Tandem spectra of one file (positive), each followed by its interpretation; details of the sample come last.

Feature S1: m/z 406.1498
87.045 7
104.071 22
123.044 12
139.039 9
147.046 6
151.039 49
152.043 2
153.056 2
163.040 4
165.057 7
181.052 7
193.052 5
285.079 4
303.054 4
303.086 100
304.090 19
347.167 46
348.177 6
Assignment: Likely formula C20H23NO8 ([M+H]+, ion C20H24NO8+). Estimated probability 0.75. Eluted at 91 s.
Chance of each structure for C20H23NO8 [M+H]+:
  O=C(O)CCCNCc1c(O)cc(O)c2c1OC(c1ccc(O)c(O)c1)C(O)C2 (in silico), p=0.14
  none of these, p=0.86
Annotated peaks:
  303.086 C16H15O6+
  151.039 C8H7O3+
  139.039 C7H7O3+
  123.044 C7H7O2+
  104.071 C4H10NO2+

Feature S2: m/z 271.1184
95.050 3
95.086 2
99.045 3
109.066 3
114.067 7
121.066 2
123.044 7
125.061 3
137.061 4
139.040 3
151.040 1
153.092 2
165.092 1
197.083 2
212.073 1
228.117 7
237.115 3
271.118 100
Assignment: Ion formula probably C13H19O6+. May be an in-source fragment. Eluted at 92 s.

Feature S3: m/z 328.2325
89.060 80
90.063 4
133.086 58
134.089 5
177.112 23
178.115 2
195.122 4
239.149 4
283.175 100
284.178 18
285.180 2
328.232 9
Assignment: [M+NH4]+ of C14H30O7; best candidate, uncertain: CCOCCOCCOCCOCCOCCOCCO. Class: Organooxygen compounds. Estimated probability 0.62. Eluted at 92 s.
Chance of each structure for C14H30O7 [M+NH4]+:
  CCOCCOCCOCCOCCOCCOCCO, p=0.62
  none of these, p=0.38
Annotated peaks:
  328.232 C14H34NO7+ precursor
  283.175 C12H27O7+
  239.149 C10H23O6+
  195.122 C8H19O5+
  177.112 C8H17O4+
  89.060 C4H9O2+

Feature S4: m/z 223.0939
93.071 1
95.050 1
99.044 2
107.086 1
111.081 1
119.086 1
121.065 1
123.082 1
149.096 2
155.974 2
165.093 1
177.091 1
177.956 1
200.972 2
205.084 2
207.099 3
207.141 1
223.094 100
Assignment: Likely formula C10H16O4 ([M+Na]+, ion C10H16NaO4+). Eluted at 94 s.

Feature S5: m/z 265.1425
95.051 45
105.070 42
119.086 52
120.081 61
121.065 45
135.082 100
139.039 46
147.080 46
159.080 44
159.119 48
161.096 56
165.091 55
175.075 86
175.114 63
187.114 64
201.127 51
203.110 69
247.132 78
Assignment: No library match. No confident formula. Losses from the precursor: H2O to 247.132, CH2O2 + H2O to 201.127, C6H10O4 to 119.086. Small ions: 120.081 C8H10N+, 119.086 C9H11+, 105.070 C8H9+. Possible markers: 120.081 (phenylalanine immonium). Eluted at 94 s.

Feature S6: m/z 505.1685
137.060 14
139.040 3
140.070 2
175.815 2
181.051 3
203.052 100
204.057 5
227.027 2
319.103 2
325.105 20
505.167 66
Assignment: [M+Na]+ of C23H30O11; a weak lead is Hovetrichoside A, COc1cc(C(CO)C(OC2OC(CO)C(O)C(O)C2O)c2ccc(O)c(OC)c2)ccc1O or something close to it. Estimated probability 0.61. Eluted at 95 s.
Chance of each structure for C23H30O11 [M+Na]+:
  Hovetrichoside A, COc1cc(C(CO)C(OC2OC(CO)C(O)C(O)C2O)c2ccc(O)c(OC)c2)ccc1O, p=0.61
  none of these, p=0.39
Annotated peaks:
  505.167 C23H30NaO11+ precursor
  325.105 C17H18NaO5+
  203.052 C6H12NaO6+
  137.060 C8H9O2+

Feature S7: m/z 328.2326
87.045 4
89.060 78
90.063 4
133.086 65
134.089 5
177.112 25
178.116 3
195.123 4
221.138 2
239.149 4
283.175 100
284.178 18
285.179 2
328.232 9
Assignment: [M+NH4]+ of C14H30O7; best candidate, uncertain: CCOCCOCCOCCOCCOCCOCCO. Class: Organooxygen compounds. Estimated probability 0.62. Eluted at 98 s.
Chance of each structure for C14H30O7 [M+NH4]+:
  CCOCCOCCOCCOCCOCCOCCO, p=0.62
  none of these, p=0.38
Annotated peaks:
  328.232 C14H34NO7+ precursor
  283.175 C12H27O7+
  239.149 C10H23O6+
  195.123 C8H19O5+
  177.112 C8H17O4+
  89.060 C4H9O2+

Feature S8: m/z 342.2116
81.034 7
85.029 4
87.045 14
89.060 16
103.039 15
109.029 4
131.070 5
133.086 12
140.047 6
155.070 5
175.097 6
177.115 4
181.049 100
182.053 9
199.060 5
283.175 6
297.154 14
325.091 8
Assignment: Ion formula probably C14H32NO8+. Estimated probability 0.67. Eluted at 99 s.
Annotated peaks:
  297.154 C12H25O8+
  283.175 C12H27O7+
  181.049 C9H9O4+
  175.097 C8H15O4+
  155.070 C8H11O3+
  131.070 C6H11O3+
  109.029 C6H5O2+
  103.039 C4H7O3+
  89.060 C4H9O2+
  87.045 C4H7O2+
  85.029 C4H5O2+
  81.034 C5H5O+

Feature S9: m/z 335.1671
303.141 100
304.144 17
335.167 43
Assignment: Ion formula probably C13H28NaO8+. Another ion of the same compound would help confirm this. Estimated probability 0.74. Eluted at 100 s.
Annotated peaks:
  335.167 C13H28NaO8+ precursor
  303.141 C12H24NaO7+

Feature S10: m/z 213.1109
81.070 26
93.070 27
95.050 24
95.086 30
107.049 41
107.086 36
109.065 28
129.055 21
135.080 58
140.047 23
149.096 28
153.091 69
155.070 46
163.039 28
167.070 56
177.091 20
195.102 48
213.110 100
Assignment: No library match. Ranked ion formulas (unconfirmed): C11H17O4+ (87% of fragment height). Under C11H17O4+: assigned ions: 195.102 C11H15O3+, 177.091 C11H13O2+, 167.070 C9H11O3+, 155.070 C8H11O3+, 153.091 C9H13O2+, 149.096 C10H13O+, 135.080 C9H11O+, 129.055 C6H9O3+, 109.065 C7H9O+, 107.086 C8H11+, 107.049 C7H7O+, 95.086 C7H11+, 95.050 C6H7O+, 93.070 C7H9+, 81.070 C6H9+. Losses from the precursor: H2O to 195.102, C2H6O to 167.070, C2H4O2 to 153.091, CH2O2 + H2O to 149.096. Eluted at 102 s.

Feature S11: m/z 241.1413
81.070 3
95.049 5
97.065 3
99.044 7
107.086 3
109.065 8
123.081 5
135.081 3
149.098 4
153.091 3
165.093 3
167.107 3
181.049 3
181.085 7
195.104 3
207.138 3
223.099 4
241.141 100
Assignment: Ion formula probably C11H22NaO4+. This scan alone may not settle the call. Estimated probability 0.80. Eluted at 103 s.
Annotated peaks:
  241.141 C11H22NaO4+ precursor
  181.085 C8H14NaO3+
  167.107 C10H15O2+
  153.091 C9H13O2+
  135.081 C9H11O+
  123.081 C8H11O+
  109.065 C7H9O+
  107.086 C8H11+
  99.044 C5H7O2+
  97.065 C6H9O+
  95.049 C6H7O+
  81.070 C6H9+

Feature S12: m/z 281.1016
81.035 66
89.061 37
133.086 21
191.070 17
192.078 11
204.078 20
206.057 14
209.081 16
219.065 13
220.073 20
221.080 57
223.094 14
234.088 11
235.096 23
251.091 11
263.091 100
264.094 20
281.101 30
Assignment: Likely formula C14H16O6 ([M+H]+, ion C14H17O6+). Estimated probability 0.85. Eluted at 106 s.
Annotated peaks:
  281.101 C14H17O6+ precursor
  263.091 C14H15O5+
  251.091 C13H15O5+
  235.096 C13H15O4+
  234.088 C13H14O4+•
  221.080 C12H13O4+
  220.073 C12H12O4+•
  219.065 C12H11O4+
  209.081 C11H13O4+
  206.057 C11H10O4+•
  204.078 C12H12O3+•
  192.078 C11H12O3+•
  191.070 C11H11O3+

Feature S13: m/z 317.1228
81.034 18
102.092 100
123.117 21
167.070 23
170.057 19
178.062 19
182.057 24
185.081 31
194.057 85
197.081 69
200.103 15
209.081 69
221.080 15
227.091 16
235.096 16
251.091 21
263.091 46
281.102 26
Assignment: Likely formula C14H20O8 ([M+H]+, ion C14H21O8+). Estimated probability 0.95. Eluted at 106 s.
Annotated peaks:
  281.102 C14H17O6+
  263.091 C14H15O5+
  251.091 C13H15O5+
  235.096 C13H15O4+
  227.091 C11H15O5+
  221.080 C12H13O4+
  209.081 C11H13O4+
  197.081 C10H13O4+
  194.057 C10H10O4+•
  185.081 C9H13O4+
  182.057 C9H10O4+•
  178.062 C10H10O3+•
  170.057 C8H10O4+•
  167.070 C9H11O3+
  123.117 C9H15+
  81.034 C5H5O+

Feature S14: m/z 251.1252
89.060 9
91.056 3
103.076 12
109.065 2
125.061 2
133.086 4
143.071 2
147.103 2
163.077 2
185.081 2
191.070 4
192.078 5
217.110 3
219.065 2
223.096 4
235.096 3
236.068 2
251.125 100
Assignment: Ion formula probably C12H20NaO4+. Eluted at 108 s.

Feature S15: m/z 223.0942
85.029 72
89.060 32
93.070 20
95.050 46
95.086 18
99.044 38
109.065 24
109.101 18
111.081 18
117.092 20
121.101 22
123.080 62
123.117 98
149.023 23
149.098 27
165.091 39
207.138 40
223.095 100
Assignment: Likely formula C10H16O4 ([M+Na]+, ion C10H16NaO4+). This scan alone may not settle the call. Estimated probability 0.84. Eluted at 113 s.
Annotated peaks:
  223.095 C10H16NaO4+ precursor
  165.091 C10H13O2+
  123.080 C8H11O+
  121.101 C9H13+
  111.081 C7H11O+
  109.101 C8H13+
  109.065 C7H9O+
  99.044 C5H7O2+
  95.086 C7H11+
  95.050 C6H7O+
  93.070 C7H9+
  89.060 C4H9O2+
  85.029 C4H5O2+

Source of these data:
Listed for the study as a whole: Homo sapiens, environmental samples
Acquired on: Orbitrap (Q-Exactive)
Study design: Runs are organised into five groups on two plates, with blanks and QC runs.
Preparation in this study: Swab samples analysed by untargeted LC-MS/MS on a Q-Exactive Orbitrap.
Sample metadata: material: swab
